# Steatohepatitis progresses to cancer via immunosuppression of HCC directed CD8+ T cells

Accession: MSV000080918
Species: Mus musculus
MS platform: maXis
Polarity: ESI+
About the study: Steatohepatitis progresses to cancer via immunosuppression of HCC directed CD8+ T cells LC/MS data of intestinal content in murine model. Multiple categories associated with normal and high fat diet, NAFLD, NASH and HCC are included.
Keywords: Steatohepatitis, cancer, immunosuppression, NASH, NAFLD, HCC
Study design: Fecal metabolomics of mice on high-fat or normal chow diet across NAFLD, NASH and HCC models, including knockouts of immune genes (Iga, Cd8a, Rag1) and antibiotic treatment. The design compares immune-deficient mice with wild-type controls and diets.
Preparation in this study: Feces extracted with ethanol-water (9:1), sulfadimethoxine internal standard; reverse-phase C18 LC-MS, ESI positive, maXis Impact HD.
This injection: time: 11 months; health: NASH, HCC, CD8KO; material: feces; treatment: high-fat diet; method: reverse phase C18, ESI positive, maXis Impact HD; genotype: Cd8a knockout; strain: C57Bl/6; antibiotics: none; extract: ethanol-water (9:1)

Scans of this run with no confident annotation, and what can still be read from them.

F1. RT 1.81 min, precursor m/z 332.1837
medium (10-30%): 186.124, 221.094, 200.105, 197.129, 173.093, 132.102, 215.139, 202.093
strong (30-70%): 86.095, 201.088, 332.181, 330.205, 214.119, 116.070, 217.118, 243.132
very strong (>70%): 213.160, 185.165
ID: Ion C14H26N3O6+, likely [M+H]+ of C14H25N3O6; structure open.
Peak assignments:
  86.095 = C5H12N+
  116.070 = C5H10NO2+
  132.102 = C6H14NO2+
  173.093 = C7H13N2O3+ (C7H13NO3 lost)
  185.165 = C10H21N2O+ (C4H5NO5 lost)
  186.124 = C8H16N3O2+ (C6H10O4 lost)
  197.129 = C10H17N2O2+ (C4H9NO4 lost)
  201.088 = C8H13N2O4+ (C6H13NO2 lost)
  213.160 = C11H21N2O2+ (C3H5NO4 lost)
  214.119 = C9H16N3O3+ (C5H10O3 lost)
  215.139 = C10H19N2O3+ (C4H7NO3 lost)
  217.118 = C9H17N2O4+ (C5H9NO2 lost)
  221.094 = C11H13N2O3+ (C3H13NO3 lost)
  332.181 = C14H26N3O6+ (precursor)

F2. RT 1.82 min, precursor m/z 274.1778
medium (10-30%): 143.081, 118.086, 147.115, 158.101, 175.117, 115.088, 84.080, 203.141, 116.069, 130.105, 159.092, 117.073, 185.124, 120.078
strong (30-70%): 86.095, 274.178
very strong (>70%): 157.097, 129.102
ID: Ion C12H24N3O4+, likely [M+H]+ of C12H23N3O4; structure open. This scan alone may not settle the call.
Possible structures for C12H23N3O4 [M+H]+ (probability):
  Ala-Ala-Leu, CC(C)CC(NC(=O)C(C)NC(=O)C(C)N)C(=O)O 0.31
  Ala-Ala-Ile, CCC(C)C(NC(=O)C(C)NC(=O)C(C)N)C(=O)O 0.06
  not listed 0.63
Peak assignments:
  115.088 = C5H11N2O+ (C7H13NO3 lost)
  118.086 = C5H12NO2+ (C7H12N2O2 lost)
  129.102 = C6H13N2O+ (C6H11NO3 lost)
  157.097 = C7H13N2O2+ (C5H11NO2 lost)
  159.092 = C10H11N2+ (C2H13NO4 lost)
  203.141 = C9H19N2O3+ (C3H5NO lost)
  274.178 = C12H24N3O4+ (precursor)

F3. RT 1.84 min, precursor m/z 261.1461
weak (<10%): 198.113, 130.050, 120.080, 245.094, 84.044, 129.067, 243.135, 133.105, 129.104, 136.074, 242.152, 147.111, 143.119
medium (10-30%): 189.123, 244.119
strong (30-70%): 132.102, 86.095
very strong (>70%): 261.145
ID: Likely gamma-Glutamylleucine, CC(C)CC(NC(=O)CCC(N)C(=O)O)C(=O)O or a close isomer (C11H20N2O5, [M+H]+).
Possible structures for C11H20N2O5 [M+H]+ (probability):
  gamma-Glutamylleucine, CC(C)CC(NC(=O)CCC(N)C(=O)O)C(=O)O 0.17
  gamma-Glu-Ile, CCC(C)C(NC(=O)CCC(N)C(=O)O)C(=O)O 0.17
  not listed 0.66
Peak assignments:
  84.044 = C4H6NO+ (C7H15NO4 lost)
  129.067 = C5H9N2O2+ (C6H12O3 lost)
  129.104 = C6H13N2O+ (C5H8O4 lost)
  130.050 = C5H8NO3+ (C6H13NO2 lost)
  132.102 = C6H14NO2+ (C5H7NO3 lost)
  143.119 = C7H15N2O+ (C4H6O4 lost)
  189.123 = C8H17N2O3+ (C3H4O2 lost)
  198.113 = C10H16NO3+ (CH5NO2 lost)
  243.135 = C11H19N2O4+ (H2O lost)
  244.119 = C11H18NO5+ (NH3 lost)
  261.145 = C11H21N2O5+ (precursor)

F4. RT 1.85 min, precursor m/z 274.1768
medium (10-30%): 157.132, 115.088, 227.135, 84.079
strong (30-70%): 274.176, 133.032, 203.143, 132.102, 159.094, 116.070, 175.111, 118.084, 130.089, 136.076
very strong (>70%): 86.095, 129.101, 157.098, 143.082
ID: The ion is C12H24N3O4+. This scan alone may not settle the call.

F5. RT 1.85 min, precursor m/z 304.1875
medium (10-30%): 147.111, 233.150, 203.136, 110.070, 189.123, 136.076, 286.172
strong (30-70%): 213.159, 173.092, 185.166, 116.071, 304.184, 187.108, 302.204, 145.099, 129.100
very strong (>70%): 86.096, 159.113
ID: By mass alone: 116.071 C5H10NO2+, 86.096 C5H12N+. Candidate ion formulas, none certain: C13H26N3O5+ (score 0.13, explains 66%). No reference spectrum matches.

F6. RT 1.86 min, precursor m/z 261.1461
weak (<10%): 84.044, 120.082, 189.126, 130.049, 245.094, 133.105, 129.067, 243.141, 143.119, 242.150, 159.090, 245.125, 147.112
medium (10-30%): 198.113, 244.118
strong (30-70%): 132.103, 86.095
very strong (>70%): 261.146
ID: [M+H]+ of C11H20N2O5; a weak lead is gamma-Glutamylleucine, CC(C)CC(NC(=O)CCC(N)C(=O)O)C(=O)O or something close to it.
Possible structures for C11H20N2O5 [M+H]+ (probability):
  gamma-Glutamylleucine, CC(C)CC(NC(=O)CCC(N)C(=O)O)C(=O)O 0.54
  gamma-Glu-Ile, CCC(C)C(NC(=O)CCC(N)C(=O)O)C(=O)O 0.14
  not listed 0.32
Peak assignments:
  84.044 = C4H6NO+ (C7H15NO4 lost)
  120.082 = C8H10N+ (C3H11NO5 lost)
  129.067 = C5H9N2O2+ (C6H12O3 lost)
  130.049 = C5H8NO3+ (C6H13NO2 lost)
  132.103 = C6H14NO2+ (C5H7NO3 lost)
  143.119 = C7H15N2O+ (C4H6O4 lost)
  147.112 = C6H15N2O2+ (C5H6O3 lost)
  198.113 = C10H16NO3+ (CH5NO2 lost)
  244.118 = C11H18NO5+ (NH3 lost)
  261.146 = C11H21N2O5+ (precursor)

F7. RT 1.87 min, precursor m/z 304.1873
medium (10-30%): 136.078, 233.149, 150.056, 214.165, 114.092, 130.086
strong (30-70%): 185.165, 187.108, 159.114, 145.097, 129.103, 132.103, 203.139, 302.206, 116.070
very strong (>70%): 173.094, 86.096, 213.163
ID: Ion C13H26N3O5+, likely [M+H]+ of C13H25N3O5; structure open.
Peak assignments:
  86.096 = C5H12N+
  114.092 = C6H12NO+ (C7H14N2O4 lost)
  116.070 = C5H10NO2+ (C8H16N2O3 lost)
  129.103 = C6H13N2O+ (C7H13NO4 lost)
  130.086 = C6H12NO2+ (C7H14N2O3 lost)
  132.103 = C6H14NO2+ (C7H12N2O3 lost)
  145.097 = C6H13N2O2+ (C7H13NO3 lost)
  150.056 = C8H8NO2+ (C5H18N2O3 lost)
  159.114 = C7H15N2O2+ (C6H11NO3 lost)
  173.094 = C7H13N2O3+ (C6H13NO2 lost)
  185.165 = C10H21N2O+ (C3H5NO4 lost)
  187.108 = C8H15N2O3+ (C5H11NO2 lost)
  203.139 = C9H19N2O3+ (C4H7NO2 lost)
  233.149 = C10H21N2O4+ (C3H5NO lost)

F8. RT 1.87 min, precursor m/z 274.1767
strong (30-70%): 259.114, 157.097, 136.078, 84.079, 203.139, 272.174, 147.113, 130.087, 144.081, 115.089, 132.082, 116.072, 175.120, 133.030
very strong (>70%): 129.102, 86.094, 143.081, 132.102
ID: By mass alone: 147.113 C6H15N2O2+, 116.072 C5H10NO2+. No formula scored well. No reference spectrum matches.

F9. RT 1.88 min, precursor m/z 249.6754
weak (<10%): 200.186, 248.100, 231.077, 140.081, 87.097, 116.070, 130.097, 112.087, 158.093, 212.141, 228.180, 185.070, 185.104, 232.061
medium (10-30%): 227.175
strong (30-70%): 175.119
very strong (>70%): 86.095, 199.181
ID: No formula scored well. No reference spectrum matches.

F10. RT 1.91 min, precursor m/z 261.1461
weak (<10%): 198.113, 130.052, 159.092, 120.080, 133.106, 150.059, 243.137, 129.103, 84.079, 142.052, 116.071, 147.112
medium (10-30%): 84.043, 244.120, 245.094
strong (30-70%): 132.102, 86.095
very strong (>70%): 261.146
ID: [M+H]+ of C11H20N2O5; a weak lead is gamma-Glutamylleucine, CC(C)CC(NC(=O)CCC(N)C(=O)O)C(=O)O or something close to it.
Possible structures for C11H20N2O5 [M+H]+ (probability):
  gamma-Glutamylleucine, CC(C)CC(NC(=O)CCC(N)C(=O)O)C(=O)O 0.54
  gamma-Glu-Ile, CCC(C)C(NC(=O)CCC(N)C(=O)O)C(=O)O 0.14
  not listed 0.32
Peak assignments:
  129.103 = C6H13N2O+ (C5H8O4 lost)
  130.052 = C8H6N2+•
  132.102 = C6H14NO2+ (C5H7NO3 lost)
  159.092 = C10H11N2+ (CH10O5 lost)
  198.113 = C10H16NO3+ (CH5NO2 lost)
  243.137 = C11H19N2O4+ (H2O lost)
  244.120 = C11H18NO5+ (NH3 lost)
  261.146 = C11H21N2O5+ (precursor)

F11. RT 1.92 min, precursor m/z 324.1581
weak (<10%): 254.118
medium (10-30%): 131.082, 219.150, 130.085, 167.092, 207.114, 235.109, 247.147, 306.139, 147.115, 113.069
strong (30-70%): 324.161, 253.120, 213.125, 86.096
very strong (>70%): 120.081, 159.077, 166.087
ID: Likely Ala-Ser-Phe, CC(N)C(=O)NC(CO)C(=O)NC(Cc1ccccc1)C(=O)O or a close isomer (C15H21N3O5, [M+H]+).
Possible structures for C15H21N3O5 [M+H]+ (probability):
  Ala-Ser-Phe, CC(N)C(=O)NC(CO)C(=O)NC(Cc1ccccc1)C(=O)O 0.72
  not listed 0.28
Peak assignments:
  86.096 = C5H12N+
  120.081 = C8H10N+
  131.082 = C5H11N2O2+ (C10H11NO3 lost)
  159.077 = C6H11N2O3+ (C9H11NO2 lost)
  166.087 = C9H12NO2+ (C6H10N2O3 lost)
  207.114 = C11H15N2O2+ (C4H7NO3 lost)
  213.125 = C10H17N2O3+ (C5H5NO2 lost)
  219.150 = C13H19N2O+ (C2H3NO4 lost)
  235.109 = C12H15N2O3+ (C3H7NO2 lost)
  253.120 = C12H17N2O4+ (C3H5NO lost)

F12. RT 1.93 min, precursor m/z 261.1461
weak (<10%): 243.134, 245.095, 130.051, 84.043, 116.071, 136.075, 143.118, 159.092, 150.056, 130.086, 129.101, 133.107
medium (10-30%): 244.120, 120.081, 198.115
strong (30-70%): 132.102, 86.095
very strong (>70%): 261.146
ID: [M+H]+ of C11H20N2O5; a weak lead is gamma-Glutamylleucine, CC(C)CC(NC(=O)CCC(N)C(=O)O)C(=O)O or something close to it.
Possible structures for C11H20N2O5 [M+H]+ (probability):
  gamma-Glutamylleucine, CC(C)CC(NC(=O)CCC(N)C(=O)O)C(=O)O 0.53
  gamma-Glu-Ile, CCC(C)C(NC(=O)CCC(N)C(=O)O)C(=O)O 0.14
  not listed 0.33
Peak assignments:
  84.043 = C4H6NO+ (C7H15NO4 lost)
  116.071 = C5H10NO2+ (C6H11NO3 lost)
  120.081 = C8H10N+ (C3H11NO5 lost)
  130.051 = C5H8NO3+ (C6H13NO2 lost)
  130.086 = C6H12NO2+ (C5H9NO3 lost)
  132.102 = C6H14NO2+ (C5H7NO3 lost)
  136.075 = C8H10NO+ (C3H11NO4 lost)
  143.118 = C7H15N2O+ (C4H6O4 lost)
  150.056 = C8H8NO2+ (C3H13NO3 lost)
  159.092 = C10H11N2+ (CH10O5 lost)
  243.134 = C11H19N2O4+ (H2O lost)
  244.120 = C11H18NO5+ (NH3 lost)
  261.146 = C11H21N2O5+ (precursor)

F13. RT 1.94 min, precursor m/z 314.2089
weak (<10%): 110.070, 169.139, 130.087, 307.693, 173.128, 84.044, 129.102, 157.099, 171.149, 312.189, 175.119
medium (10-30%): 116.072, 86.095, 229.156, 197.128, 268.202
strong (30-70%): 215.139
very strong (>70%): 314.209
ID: Ion C15H28N3O4+, likely [M+H]+ of C15H27N3O4; structure open.
Peak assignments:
  84.044 = C4H6NO+
  110.070 = C5H8N3+
  116.072 = C5H10NO2+ (C10H18N2O2 lost)
  129.102 = C6H13N2O+ (C9H15NO3 lost)
  130.087 = C6H12NO2+ (C9H16N2O2 lost)
  157.099 = C7H13N2O2+ (C8H15NO2 lost)
  171.149 = C9H19N2O+ (C6H9NO3 lost)
  173.128 = C8H17N2O2+ (C7H11NO2 lost)
  197.128 = C10H17N2O2+ (C5H11NO2 lost)
  215.139 = C10H19N2O3+ (C5H9NO lost)
  229.156 = C11H21N2O3+ (C4H7NO lost)
  268.202 = C14H26N3O2+ (CH2O2 lost)
  314.209 = C15H28N3O4+ (precursor)

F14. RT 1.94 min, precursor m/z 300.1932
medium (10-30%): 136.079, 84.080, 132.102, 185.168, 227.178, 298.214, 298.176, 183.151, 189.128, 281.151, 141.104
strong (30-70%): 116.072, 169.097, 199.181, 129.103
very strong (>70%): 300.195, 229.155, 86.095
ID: Tentative composition C14H26N3O4+. This scan alone may not settle the call.
Possible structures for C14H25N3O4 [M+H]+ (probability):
  Ala-Pro-Ile, CCC(C)C(NC(=O)C1CCCN1C(=O)C(C)N)C(=O)O 0.25
  Ala-Pro-Leu, CC(C)CC(NC(=O)C1CCCN1C(=O)C(C)N)C(=O)O 0.11
  Pro-Ala-Ile, CCC(C)C(NC(=O)C(C)NC(=O)C1CCCN1)C(=O)O 0.05
  not listed 0.59
Peak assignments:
  84.080 = C5H10N+
  116.072 = C5H10NO2+ (C9H16N2O2 lost)
  129.103 = C6H13N2O+ (C8H13NO3 lost)
  132.102 = C6H14NO2+ (C8H12N2O2 lost)
  141.104 = C7H13N2O+ (C7H13NO3 lost)
  169.097 = C8H13N2O2+ (C6H13NO2 lost)
  189.128 = C13H17O+ (CH9N3O3 lost)
  199.181 = C11H23N2O+ (C3H3NO3 lost)
  229.155 = C11H21N2O3+ (C3H5NO lost)
  300.195 = C14H26N3O4+ (precursor)

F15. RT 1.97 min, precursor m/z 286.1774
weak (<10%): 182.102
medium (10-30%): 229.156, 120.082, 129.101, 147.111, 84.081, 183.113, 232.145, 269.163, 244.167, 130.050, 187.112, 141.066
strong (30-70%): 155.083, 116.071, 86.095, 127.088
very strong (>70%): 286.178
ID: Ion C13H24N3O4+, likely [M+H]+ of C13H23N3O4; structure open.
Possible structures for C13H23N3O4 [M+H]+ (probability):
  CC(C)CC(N)C(=O)NCC(=O)N1CCCC1C(=O)O 0.15
  Gly-Leu-Pro, CC(C)CC(NC(=O)CN)C(=O)N1CCCC1C(=O)O 0.04
  not listed 0.81
Peak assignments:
  84.081 = C5H10N+
  116.071 = C5H10NO2+ (C8H14N2O2 lost)
  120.082 = C8H10N+ (C5H14N2O4 lost)
  127.088 = C6H11N2O+ (C7H13NO3 lost)
  130.050 = C5H8NO3+ (C8H16N2O lost)
  141.066 = C6H9N2O2+ (C7H15NO2 lost)
  155.083 = C7H11N2O2+ (C6H13NO2 lost)
  183.113 = C9H15N2O2+ (C4H9NO2 lost)
  187.112 = C11H13N3+•
  229.156 = C11H21N2O3+ (C2H3NO lost)
  232.145 = C13H18N3O+ (3 H2O lost)
  244.167 = C11H22N3O3+ (C2H2O lost)
  286.178 = C13H24N3O4+ (precursor)

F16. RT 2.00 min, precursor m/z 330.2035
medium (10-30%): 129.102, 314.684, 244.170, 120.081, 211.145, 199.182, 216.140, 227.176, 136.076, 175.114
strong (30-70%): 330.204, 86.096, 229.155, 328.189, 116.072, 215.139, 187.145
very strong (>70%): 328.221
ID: Tentative composition C15H28N3O5+.
Possible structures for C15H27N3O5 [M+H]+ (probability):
  Ile-Thr-Pro, CCC(C)C(N)C(=O)NC(C(=O)N1CCCC1C(=O)O)C(C)O 0.08
  Thr-Ile-Pro, CCC(C)C(NC(=O)C(N)C(C)O)C(=O)N1CCCC1C(=O)O 0.08
  Thr-Leu-Pro, CC(C)CC(NC(=O)C(N)C(C)O)C(=O)N1CCCC1C(=O)O 0.07
  not listed 0.77
Peak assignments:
  86.096 = C5H12N+
  116.072 = C5H10NO2+
  120.081 = C8H10N+
  129.102 = C6H13N2O+
  136.076 = C8H10NO+ (C7H18N2O4 lost)
  187.145 = C9H19N2O2+ (C6H9NO3 lost)
  199.182 = C11H23N2O+ (C4H5NO4 lost)
  211.145 = C11H19N2O2+ (C4H9NO3 lost)
  215.139 = C10H19N2O3+ (C5H9NO2 lost)
  227.176 = C12H23N2O2+ (C3H5NO3 lost)
  229.155 = C11H21N2O3+ (C4H7NO2 lost)
  330.204 = C15H28N3O5+ (precursor)

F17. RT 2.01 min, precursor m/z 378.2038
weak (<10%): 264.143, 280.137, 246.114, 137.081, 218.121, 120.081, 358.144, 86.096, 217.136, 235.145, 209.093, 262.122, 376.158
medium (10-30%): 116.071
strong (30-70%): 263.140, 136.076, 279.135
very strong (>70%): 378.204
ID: [M+H]+ of C19H27N3O5; a weak lead is Val-Tyr-Pro, CC(C)C(N)C(=O)NC(Cc1ccc(O)cc1)C(=O)N1CCCC1C(=O)O or something close to it.
Possible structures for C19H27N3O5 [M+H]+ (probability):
  Val-Tyr-Pro, CC(C)C(N)C(=O)NC(Cc1ccc(O)cc1)C(=O)N1CCCC1C(=O)O 0.14
  Tyr-Val-Pro, CC(C)C(NC(=O)C(N)Cc1ccc(O)cc1)C(=O)N1CCCC1C(=O)O 0.04
  not listed 0.82
Peak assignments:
  86.096 = C5H12N+
  116.071 = C5H10NO2+
  120.081 = C8H10N+
  136.076 = C8H10NO+
  209.093 = C10H13N2O3+ (C9H15NO2 lost)
  235.145 = C13H19N2O2+ (C6H9NO3 lost)
  246.114 = C14H16NO3+ (C5H12N2O2 lost)
  262.122 = C18H16NO+ (CH12N2O4 lost)
  263.140 = C14H19N2O3+ (C5H9NO2 lost)
  279.135 = C14H19N2O4+ (C5H9NO lost)
  378.204 = C19H28N3O5+ (precursor)

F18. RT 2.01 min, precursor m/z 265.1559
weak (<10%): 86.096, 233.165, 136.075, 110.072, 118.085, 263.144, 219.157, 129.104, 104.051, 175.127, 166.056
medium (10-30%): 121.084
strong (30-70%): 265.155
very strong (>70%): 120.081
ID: Ion C14H21N2O3+, likely [M+H]+ of C14H20N2O3; structure open. This scan alone may not settle the call.
Peak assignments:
  86.096 = C5H12N+ (C9H9NO3 lost)
  120.081 = C8H10N+ (C6H11NO3 lost)
  265.155 = C14H21N2O3+ (precursor)

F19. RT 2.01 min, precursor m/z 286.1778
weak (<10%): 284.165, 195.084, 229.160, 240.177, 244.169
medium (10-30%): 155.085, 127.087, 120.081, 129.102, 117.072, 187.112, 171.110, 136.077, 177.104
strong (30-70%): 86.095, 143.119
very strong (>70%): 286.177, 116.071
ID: Ion C13H24N3O4+, likely [M+H]+ of C13H23N3O4; structure open. This scan alone may not settle the call.
Peak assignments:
  116.071 = C5H10NO2+ (C8H14N2O2 lost)
  120.081 = C8H10N+ (C5H14N2O4 lost)
  127.087 = C6H11N2O+ (C7H13NO3 lost)
  129.102 = C6H13N2O+ (C7H11NO3 lost)
  136.077 = C8H10NO+ (C5H14N2O3 lost)
  143.119 = C7H15N2O+ (C6H9NO3 lost)
  177.104 = C10H13N2O+ (C3H11NO3 lost)
  187.112 = C11H13N3+•
  286.177 = C13H24N3O4+ (precursor)

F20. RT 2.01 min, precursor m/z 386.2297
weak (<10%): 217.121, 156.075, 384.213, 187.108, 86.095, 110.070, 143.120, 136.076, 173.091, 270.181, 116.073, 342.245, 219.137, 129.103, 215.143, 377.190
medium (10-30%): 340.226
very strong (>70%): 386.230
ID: Tentative composition C18H32N3O6+. This scan alone may not settle the call.

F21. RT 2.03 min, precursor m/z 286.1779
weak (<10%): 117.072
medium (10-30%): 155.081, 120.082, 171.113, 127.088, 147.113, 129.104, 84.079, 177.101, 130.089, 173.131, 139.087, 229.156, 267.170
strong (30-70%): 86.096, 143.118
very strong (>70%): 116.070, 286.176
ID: Ion C13H24N3O4+, likely [M+H]+ of C13H23N3O4; structure open.
Possible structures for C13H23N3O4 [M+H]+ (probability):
  CC(C)CC(N)C(=O)NCC(=O)N1CCCC1C(=O)O 0.19
  Ile-Gly-Pro, CCC(C)C(N)C(=O)NCC(=O)N1CCCC1C(=O)O 0.12
  Gly-Leu-Pro, CC(C)CC(NC(=O)CN)C(=O)N1CCCC1C(=O)O 0.10
  CCC(C)C(NC(N)=O)C(=O)N1CCCCC1C(=O)O 0.06
  Gly-Ile-Pro, CCC(C)C(NC(=O)CN)C(=O)N1CCCC1C(=O)O 0.05
  not listed 0.48
Peak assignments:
  86.096 = C5H12N+
  120.082 = C8H10N+ (C5H14N2O4 lost)
  127.088 = C6H11N2O+ (C7H13NO3 lost)
  129.104 = C6H13N2O+ (C7H11NO3 lost)
  139.087 = C7H11N2O+ (C6H13NO3 lost)
  143.118 = C7H15N2O+ (C6H9NO3 lost)
  147.113 = C6H15N2O2+ (C7H9NO2 lost)
  155.081 = C7H11N2O2+ (C6H13NO2 lost)
  171.113 = C8H15N2O2+ (C5H9NO2 lost)
  229.156 = C11H21N2O3+ (C2H3NO lost)
  286.176 = C13H24N3O4+ (precursor)

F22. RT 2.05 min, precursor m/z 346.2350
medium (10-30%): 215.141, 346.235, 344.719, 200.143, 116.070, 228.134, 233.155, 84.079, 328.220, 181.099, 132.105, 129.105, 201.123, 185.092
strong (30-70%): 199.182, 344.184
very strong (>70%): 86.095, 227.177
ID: The ion is C16H32N3O5+. This scan alone may not settle the call.

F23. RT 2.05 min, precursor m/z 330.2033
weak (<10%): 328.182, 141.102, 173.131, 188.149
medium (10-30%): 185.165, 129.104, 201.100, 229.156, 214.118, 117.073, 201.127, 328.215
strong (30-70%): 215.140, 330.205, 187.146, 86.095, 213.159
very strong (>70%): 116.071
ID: Ion C15H28N3O5+, likely [M+H]+ of C15H27N3O5; structure open. Class: Carboxylic acids and derivatives.
Possible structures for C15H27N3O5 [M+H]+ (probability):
  Thr-Ile-Pro, CCC(C)C(NC(=O)C(N)C(C)O)C(=O)N1CCCC1C(=O)O 0.11
  Ile-Thr-Pro, CCC(C)C(N)C(=O)NC(C(=O)N1CCCC1C(=O)O)C(C)O 0.10
  Leu-Thr-Pro, CC(C)CC(N)C(=O)NC(C(=O)N1CCCC1C(=O)O)C(C)O 0.09
  Thr-Leu-Pro, CC(C)CC(NC(=O)C(N)C(C)O)C(=O)N1CCCC1C(=O)O 0.09
  not listed 0.61
Peak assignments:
  116.071 = C5H10NO2+
  129.104 = C6H13N2O+
  141.102 = C7H13N2O+ (C8H15NO4 lost)
  185.165 = C10H21N2O+ (C5H7NO4 lost)
  187.146 = C9H19N2O2+ (C6H9NO3 lost)
  201.127 = C14H17O+ (CH11N3O4 lost)
  213.159 = C11H21N2O2+ (C4H7NO3 lost)
  214.118 = C9H16N3O3+ (C6H12O2 lost)
  215.140 = C10H19N2O3+ (C5H9NO2 lost)
  229.156 = C11H21N2O3+ (C4H7NO2 lost)
  330.205 = C15H28N3O5+ (precursor)

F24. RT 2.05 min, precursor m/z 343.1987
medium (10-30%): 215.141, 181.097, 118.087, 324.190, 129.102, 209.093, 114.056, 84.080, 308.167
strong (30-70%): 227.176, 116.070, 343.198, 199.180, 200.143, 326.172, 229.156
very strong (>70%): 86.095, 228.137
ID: Tentative composition C15H27N4O5+. This scan alone may not settle the call.
Possible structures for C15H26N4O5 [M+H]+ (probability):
  Asn-Pro-Ile, CCC(C)C(NC(=O)C1CCCN1C(=O)C(N)CC(N)=O)C(=O)O 0.13
  Asn-Pro-Leu, CC(C)CC(NC(=O)C1CCCN1C(=O)C(N)CC(N)=O)C(=O)O 0.03
  not listed 0.84
Peak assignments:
  114.056 = C5H8NO2+
  116.070 = C5H10NO2+
  118.087 = C5H12NO2+
  129.102 = C6H13N2O+
  181.097 = C9H13N2O2+ (C6H14N2O3 lost)
  199.180 = C11H23N2O+ (C4H4N2O4 lost)
  200.143 = C14H18N+ (CH9N3O5 lost)
  209.093 = C10H13N2O3+ (C5H14N2O2 lost)
  215.141 = C10H19N2O3+ (C5H8N2O2 lost)
  227.176 = C12H23N2O2+ (C3H4N2O3 lost)
  229.156 = C11H21N2O3+ (C4H6N2O2 lost)
  326.172 = C15H24N3O5+ (NH3 lost)
  343.198 = C15H27N4O5+ (precursor)

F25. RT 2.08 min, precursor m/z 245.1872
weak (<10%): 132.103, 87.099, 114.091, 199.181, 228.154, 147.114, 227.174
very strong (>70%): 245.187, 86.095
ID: The ion is C12H25N2O3+. This scan alone may not settle the call.
